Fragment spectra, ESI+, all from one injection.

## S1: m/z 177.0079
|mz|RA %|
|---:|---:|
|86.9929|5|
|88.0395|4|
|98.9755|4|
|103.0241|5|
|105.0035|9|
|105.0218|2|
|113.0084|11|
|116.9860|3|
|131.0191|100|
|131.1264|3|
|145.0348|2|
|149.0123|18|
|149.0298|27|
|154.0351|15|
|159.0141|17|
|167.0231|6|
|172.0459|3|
Likely metal adduct ion. A better scan would help confirm this. (p = 0.95). RT 22 s.

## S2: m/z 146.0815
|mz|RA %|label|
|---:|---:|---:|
|83.0857|6||
|86.0602|4||
|86.0966|39||
|87.0443|36|C4H7O2+ (loss of C2H5NO)|
|88.0393|5|C3H6NO2+ (loss of C3H6O)|
|98.0603|2||
|100.0395|8|C4H6NO2+ (loss of C2H6O)|
|100.0476|3||
|100.0758|6|C5H10NO+ (loss of CH2O2)|
|100.1122|100||
|100.8783|2||
|118.0500|49|C4H8NO3+ (loss of C2H4)|
|118.0651|7||
|118.0862|3||
|128.0193|6||
|128.0497|9||
|128.0709|7|C6H10NO2+ (loss of H2O)|
|146.0812|21|C6H12NO3+ (precursor)|
Ion C6H12NO3+, likely [M+H]+ of C6H11NO3; structure open. Likely class: Carboxylic acids and derivatives. (p = 0.91). RT 41 s.

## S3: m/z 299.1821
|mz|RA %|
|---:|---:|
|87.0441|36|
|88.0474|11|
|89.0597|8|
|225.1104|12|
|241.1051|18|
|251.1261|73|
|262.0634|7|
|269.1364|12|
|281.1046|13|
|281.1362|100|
Tentative composition C11H27N2O7+. This ion alone may not settle the call. RT 84 s.

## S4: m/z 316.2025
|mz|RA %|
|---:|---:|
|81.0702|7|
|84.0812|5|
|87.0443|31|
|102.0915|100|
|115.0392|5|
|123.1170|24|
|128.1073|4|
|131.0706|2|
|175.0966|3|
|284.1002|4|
Candidate ion formulas, none certain: C18H26N3O2+ (score 0.84, explains 75%). The first would be C18H25N3O2 as [M+H]+. Under C18H26N3O2+: assigned ions: 128.1073 C7H14NO+, 123.1170 C9H15+, 102.0915 C5H12NO+, 87.0443 C4H7O2+, 84.0812 C5H10N+, 81.0702 C6H9+. RT 120 s.

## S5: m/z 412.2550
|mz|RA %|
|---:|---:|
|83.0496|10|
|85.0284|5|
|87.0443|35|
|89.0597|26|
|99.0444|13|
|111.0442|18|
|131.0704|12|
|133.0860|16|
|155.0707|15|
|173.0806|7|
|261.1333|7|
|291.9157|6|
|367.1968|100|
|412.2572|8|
Neutral losses: C2H7N to 367.1968. Candidate ion formulas, none certain: C18H38NO9+ (score 0.86, explains 91%). Under C18H38NO9+: peaks explained: 367.1968 C16H31O9+, 173.0806 C8H13O4+, 155.0707 C8H11O3+, 133.0860 C6H13O3+, 131.0704 C6H11O3+, 111.0442 C6H7O2+, 99.0444 C5H7O2+, 89.0597 C4H9O2+, 87.0443 C4H7O2+, 85.0284 C4H5O2+, 83.0496 C5H7O+. RT 131 s.

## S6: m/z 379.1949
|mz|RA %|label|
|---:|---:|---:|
|113.0712|3||
|179.0704|3||
|181.0498|7|C9H9O4+|
|207.0656|6||
|347.1681|100|C14H28NaO8+ (loss of CH4O)|
|361.1841|12|C15H30NaO8+ (loss of H2O)|
|379.1949|61|C15H32NaO9+ (precursor)|
Ion C15H32NaO9+, likely [M+Na]+ of C15H32O9; structure open. This ion alone may not settle the call. (p = 0.72). RT 142 s.

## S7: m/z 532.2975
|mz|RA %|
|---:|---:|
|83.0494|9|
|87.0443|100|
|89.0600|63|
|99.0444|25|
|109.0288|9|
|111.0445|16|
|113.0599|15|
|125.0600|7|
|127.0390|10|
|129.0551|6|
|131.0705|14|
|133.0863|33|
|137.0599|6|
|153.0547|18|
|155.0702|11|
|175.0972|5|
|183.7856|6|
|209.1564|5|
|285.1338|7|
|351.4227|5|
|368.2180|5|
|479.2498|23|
Candidate ion formulas, none certain: C22H46NO13+ (score 0.52, explains 91%). The first would be C22H42O13 as [M+NH4]+. Under C22H46NO13+: fragments: 479.2498 C22H39O11+, 285.1338 C14H21O6+, 175.0972 C8H15O4+, 155.0702 C8H11O3+, 153.0547 C8H9O3+, 137.0599 C8H9O2+, 133.0863 C6H13O3+, 131.0705 C6H11O3+, 129.0551 C6H9O3+, 127.0390 C6H7O3+, 125.0600 C7H9O2+, 113.0599 C6H9O2+, 111.0445 C6H7O2+, 109.0288 C6H5O2+, 99.0444 C5H7O2+, 89.0600 C4H9O2+, 87.0443 C4H7O2+, 83.0494 C5H7O+. RT 153 s.

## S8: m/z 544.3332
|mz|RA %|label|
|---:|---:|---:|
|83.0494|9|C5H7O+|
|87.0443|37|C4H7O2+|
|89.0599|100|C4H9O2+|
|99.0443|43|C5H7O2+|
|111.0442|26|C6H7O2+|
|125.0598|11|C7H9O2+|
|131.0705|8|C6H11O3+|
|133.0861|61|C6H13O3+|
|151.0966|7|C6H15O4+|
|155.0706|29|C8H11O3+|
|167.0704|16|C9H11O3+|
|173.0811|11|C8H13O4+|
|177.1121|13|C8H17O4+|
|181.0499|96|C9H9O4+|
|195.1230|9|C8H19O5+|
|199.0610|7|C9H11O5+|
|305.1594|9||
|325.0921|7||
|455.2493|7|C20H39O11+ (loss of C4H11NO)|
|499.2756|78|C22H43O12+ (loss of C2H7N)|
|501.3087|15||
|544.3348|30|C24H50NO12+ (precursor)|
Tentative composition C24H50NO12+. (p = 0.63). RT 159 s.

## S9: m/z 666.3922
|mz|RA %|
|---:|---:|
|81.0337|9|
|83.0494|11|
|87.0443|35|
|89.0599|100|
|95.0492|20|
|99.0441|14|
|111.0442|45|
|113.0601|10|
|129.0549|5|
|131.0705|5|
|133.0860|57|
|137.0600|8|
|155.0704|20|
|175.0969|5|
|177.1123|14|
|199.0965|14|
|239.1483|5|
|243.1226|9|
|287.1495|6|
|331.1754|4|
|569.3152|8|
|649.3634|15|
Neutral losses: NH3 to 649.3634. Candidate ion formulas, none certain: C28H60NO16+ (score 0.54, explains 100%). The first would be C28H56O16 as [M+NH4]+. Under C28H60NO16+: fragment formulas: 649.3634 C28H57O16+, 569.3152 C26H49O13+, 331.1754 C16H27O7+, 287.1495 C14H23O6+, 243.1226 C12H19O5+, 239.1483 C10H23O6+, 199.0965 C10H15O4+, 177.1123 C8H17O4+, 175.0969 C8H15O4+, 155.0704 C8H11O3+, 137.0600 C8H9O2+, 133.0860 C6H13O3+, 131.0705 C6H11O3+, 129.0549 C6H9O3+, 113.0601 C6H9O2+, 111.0442 C6H7O2+, 99.0441 C5H7O2+, 95.0492 C6H7O+, 89.0599 C4H9O2+, 87.0443 C4H7O2+, 83.0494 C5H7O+, 81.0337 C5H5O+. RT 161 s.

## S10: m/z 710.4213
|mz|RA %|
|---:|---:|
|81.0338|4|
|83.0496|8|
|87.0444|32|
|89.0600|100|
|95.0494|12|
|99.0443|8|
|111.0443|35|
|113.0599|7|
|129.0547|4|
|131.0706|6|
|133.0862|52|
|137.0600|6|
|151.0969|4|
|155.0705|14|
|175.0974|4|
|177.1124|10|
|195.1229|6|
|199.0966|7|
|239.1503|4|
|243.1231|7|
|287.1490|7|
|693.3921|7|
Small ions: 155.0705 C8H11O3+, 133.0862 C6H13O3+, 131.0706 C6H11O3+, 113.0599 C6H9O2+, 111.0443 C6H7O2+, 99.0443 C5H7O2+, 95.0494 C6H7O+, 89.0600 C4H9O2+, 87.0444 C4H7O2+, 83.0496 C5H7O+. Possible markers: 133.0862 (polyethylene glycol unit), 89.0600 (polyethylene glycol unit). Candidate ion formulas, none certain: C36H60N3O11+ (score 0.26, explains 96%). RT 167 s.

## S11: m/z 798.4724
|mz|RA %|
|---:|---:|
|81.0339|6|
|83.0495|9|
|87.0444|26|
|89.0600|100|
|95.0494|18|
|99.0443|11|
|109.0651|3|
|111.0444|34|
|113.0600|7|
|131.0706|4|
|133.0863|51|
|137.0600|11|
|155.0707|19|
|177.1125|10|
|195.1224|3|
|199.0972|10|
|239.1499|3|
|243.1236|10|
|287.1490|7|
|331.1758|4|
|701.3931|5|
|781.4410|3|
Small ions: 155.0707 C8H11O3+, 133.0863 C6H13O3+, 113.0600 C6H9O2+, 111.0444 C6H7O2+, 99.0443 C5H7O2+, 95.0494 C6H7O+, 89.0600 C4H9O2+, 87.0444 C4H7O2+, 83.0495 C5H7O+, 81.0339 C5H5O+. Possible markers: 133.0863 (polyethylene glycol unit), 89.0600 (polyethylene glycol unit). RT 173 s.

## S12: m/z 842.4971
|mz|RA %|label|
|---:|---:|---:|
|81.0338|5|C5H5O+|
|83.0494|8|C5H7O+|
|87.0443|29|C4H7O2+|
|89.0599|100|C4H9O2+|
|95.0494|17|C6H7O+|
|99.0442|7|C5H7O2+|
|109.0649|4||
|111.0443|28|C6H7O2+|
|113.0598|5|C6H9O2+|
|125.0599|3||
|131.0704|5|C6H11O3+|
|133.0862|59|C6H13O3+|
|137.0599|8|C8H9O2+|
|155.0706|17|C8H11O3+|
|177.1125|12|C8H17O4+|
|199.0967|8|C10H15O4+|
|239.1492|5|C10H23O6+|
|243.1229|8|C12H19O5+|
|283.1763|2||
|287.1495|8|C14H23O6+|
|331.1764|7|C16H27O7+|
|375.2042|3||
Tentatively CCOC(=O)COCCOCCOCCOCCOCCOCCOCCO (C18H36O10, [2M+NH4]+). This ion alone may not settle the call. (p = 0.56). RT 177 s.

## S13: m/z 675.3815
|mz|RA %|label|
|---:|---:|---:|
|81.0338|2||
|83.0494|9|C5H7O+|
|85.0286|2||
|87.0443|39|C4H7O2+|
|89.0599|100|C4H9O2+|
|95.0493|4|C6H7O+|
|99.0443|29|C5H7O2+|
|107.0703|2||
|111.0443|16|C6H7O2+|
|113.0598|3||
|117.0911|3||
|125.0600|8|C7H9O2+|
|129.0548|5|C6H9O3+|
|131.0705|5|C6H11O3+|
|133.0862|45|C6H13O3+|
|137.0599|4|C8H9O2+|
|155.0706|16|C8H11O3+|
|173.0812|5|C8H13O4+|
|177.1124|9|C8H17O4+|
|199.0970|3||
|287.1494|3||
Tentative composition C30H59O16+. (p = 0.72). RT 178 s.

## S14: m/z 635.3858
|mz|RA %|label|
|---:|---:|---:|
|87.0443|16|C4H7O2+|
|89.0599|100|C4H9O2+ (piece *CCOCCO)|
|131.0705|3||
|133.0862|47|C6H13O3+ (piece *CCOCCOCCO)|
|177.1124|9|C8H17O4+ (piece *CCOCCOCCOCCO)|
Likely HO-PEG14-OH, OCCOCCOCCOCCOCCOCCOCCOCCOCCOCCOCCOCCOCCOCCO (C28H58O15, [M+H]+). (p = 0.83). RT 180 s.
Candidates for C28H58O15 [M+H]+, with the chance of each: HO-PEG14-OH, OCCOCCOCCOCCOCCOCCOCCOCCOCCOCCOCCOCCOCCOCCO (0.83) | not listed (0.17)

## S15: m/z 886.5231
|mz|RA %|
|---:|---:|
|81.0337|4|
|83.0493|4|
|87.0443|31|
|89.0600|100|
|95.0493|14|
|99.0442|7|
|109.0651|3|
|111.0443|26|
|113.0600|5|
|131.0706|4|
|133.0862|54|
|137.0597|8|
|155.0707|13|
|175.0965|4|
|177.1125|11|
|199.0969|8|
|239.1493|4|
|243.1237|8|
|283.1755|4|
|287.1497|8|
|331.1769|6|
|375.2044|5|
Small ions: 155.0707 C8H11O3+, 133.0862 C6H13O3+, 113.0600 C6H9O2+, 111.0443 C6H7O2+, 99.0442 C5H7O2+, 95.0493 C6H7O+, 89.0600 C4H9O2+, 87.0443 C4H7O2+. Possible markers: 133.0862 (polyethylene glycol unit), 89.0600 (polyethylene glycol unit). RT 181 s.

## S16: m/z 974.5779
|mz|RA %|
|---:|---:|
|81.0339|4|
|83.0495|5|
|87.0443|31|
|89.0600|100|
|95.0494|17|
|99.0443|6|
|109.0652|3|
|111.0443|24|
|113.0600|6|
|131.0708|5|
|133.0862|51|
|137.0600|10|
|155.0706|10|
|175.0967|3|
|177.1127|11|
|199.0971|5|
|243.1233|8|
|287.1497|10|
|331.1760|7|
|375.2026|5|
Small ions: 155.0706 C8H11O3+, 133.0862 C6H13O3+, 113.0600 C6H9O2+, 111.0443 C6H7O2+, 99.0443 C5H7O2+, 95.0494 C6H7O+, 89.0600 C4H9O2+, 87.0443 C4H7O2+, 83.0495 C5H7O+. Possible markers: 133.0862 (polyethylene glycol unit), 89.0600 (polyethylene glycol unit). RT 186 s.

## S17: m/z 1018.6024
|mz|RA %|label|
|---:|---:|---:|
|81.0339|4|C5H5O+|
|83.0495|4|C5H7O+|
|87.0443|31|C4H7O2+|
|89.0599|100|C4H9O2+|
|95.0493|14|C6H7O+|
|99.0443|6|C5H7O2+|
|109.0649|3||
|111.0443|21|C6H7O2+|
|113.0599|7|C6H9O2+|
|125.0601|2||
|131.0705|5|C6H11O3+|
|133.0862|50|C6H13O3+|
|137.0600|9|C8H9O2+|
|155.0706|9|C8H11O3+|
|175.0968|3||
|177.1125|10|C8H17O4+|
|199.0970|5|C10H15O4+|
|243.1231|7|C12H19O5+|
|287.1493|8|C14H23O6+|
|331.1758|6|C16H27O7+|
|375.2027|4|C18H31O8+|
Ion C44H92NO24+, likely [2M+NH4]+ of C22H44O12; structure open. This ion alone may not settle the call. (p = 0.79). RT 188 s.

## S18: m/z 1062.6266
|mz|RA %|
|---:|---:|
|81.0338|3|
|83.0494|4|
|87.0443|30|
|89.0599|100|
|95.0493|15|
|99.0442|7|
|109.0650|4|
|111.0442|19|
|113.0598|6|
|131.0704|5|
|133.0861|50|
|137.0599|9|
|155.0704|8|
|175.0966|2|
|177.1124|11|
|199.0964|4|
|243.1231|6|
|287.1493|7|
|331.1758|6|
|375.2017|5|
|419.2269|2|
Small ions: 133.0861 C6H13O3+, 113.0598 C6H9O2+, 111.0442 C6H7O2+, 99.0442 C5H7O2+, 95.0493 C6H7O+, 89.0599 C4H9O2+, 87.0443 C4H7O2+. Possible markers: 133.0861 (polyethylene glycol unit), 89.0599 (polyethylene glycol unit). RT 190 s.

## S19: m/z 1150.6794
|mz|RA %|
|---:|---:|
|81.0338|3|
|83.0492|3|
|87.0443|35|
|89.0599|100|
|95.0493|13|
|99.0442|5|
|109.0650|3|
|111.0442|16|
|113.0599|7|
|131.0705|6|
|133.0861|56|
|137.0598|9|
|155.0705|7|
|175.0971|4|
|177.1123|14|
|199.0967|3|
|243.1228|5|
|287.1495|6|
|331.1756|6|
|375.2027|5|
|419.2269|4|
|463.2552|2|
Small ions: 155.0705 C8H11O3+, 133.0861 C6H13O3+, 131.0705 C6H11O3+, 113.0599 C6H9O2+, 111.0442 C6H7O2+, 99.0442 C5H7O2+, 95.0493 C6H7O+, 89.0599 C4H9O2+, 87.0443 C4H7O2+. Possible markers: 133.0861 (polyethylene glycol unit), 89.0599 (polyethylene glycol unit). RT 195 s.

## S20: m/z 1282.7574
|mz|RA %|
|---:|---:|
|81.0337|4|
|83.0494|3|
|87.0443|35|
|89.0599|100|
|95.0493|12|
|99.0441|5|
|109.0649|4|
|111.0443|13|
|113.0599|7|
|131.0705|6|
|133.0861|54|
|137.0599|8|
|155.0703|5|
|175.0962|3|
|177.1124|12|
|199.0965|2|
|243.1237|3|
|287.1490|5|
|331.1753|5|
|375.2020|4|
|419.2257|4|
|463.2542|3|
Small ions: 133.0861 C6H13O3+, 131.0705 C6H11O3+, 113.0599 C6H9O2+, 111.0443 C6H7O2+, 95.0493 C6H7O+, 89.0599 C4H9O2+, 87.0443 C4H7O2+. Possible markers: 133.0861 (polyethylene glycol unit), 89.0599 (polyethylene glycol unit). RT 200 s.

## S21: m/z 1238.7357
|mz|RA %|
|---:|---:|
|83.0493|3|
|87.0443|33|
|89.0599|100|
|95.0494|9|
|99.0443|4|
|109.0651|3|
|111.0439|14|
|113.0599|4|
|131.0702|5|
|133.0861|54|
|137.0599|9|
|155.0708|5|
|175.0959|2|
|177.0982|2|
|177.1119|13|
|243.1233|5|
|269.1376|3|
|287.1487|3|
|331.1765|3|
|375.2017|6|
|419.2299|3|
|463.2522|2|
Small ions: 133.0861 C6H13O3+, 95.0494 C6H7O+, 89.0599 C4H9O2+, 87.0443 C4H7O2+. Possible markers: 133.0861 (polyethylene glycol unit), 89.0599 (polyethylene glycol unit). RT 200 s.

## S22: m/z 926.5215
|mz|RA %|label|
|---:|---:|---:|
|83.0493|2||
|85.0287|100|C4H5O2+|
|89.0598|2||
|91.0392|7|C3H7O3+|
|97.0286|25|C5H5O2+|
|99.0442|7|C5H7O2+|
|109.0287|9|C6H5O2+|
|127.0392|47|C6H7O3+|
|145.0498|87|C6H9O4+|
|163.0604|24|C6H11O5+|
|293.1956|10|C14H29O6+|
|325.1129|10|C12H21O10+|
|410.0145|3||
Ion C40H80NO22+, likely [2M+NH4]+ of C20H38O11; structure open. This ion alone may not settle the call. (p = 0.78). RT 224 s.

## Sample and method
Species named by the depositors: Homo sapiens
Mass spectrometer: Q Exactive
Sample: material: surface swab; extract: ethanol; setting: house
Data set: Homechem LCMS data
Accession: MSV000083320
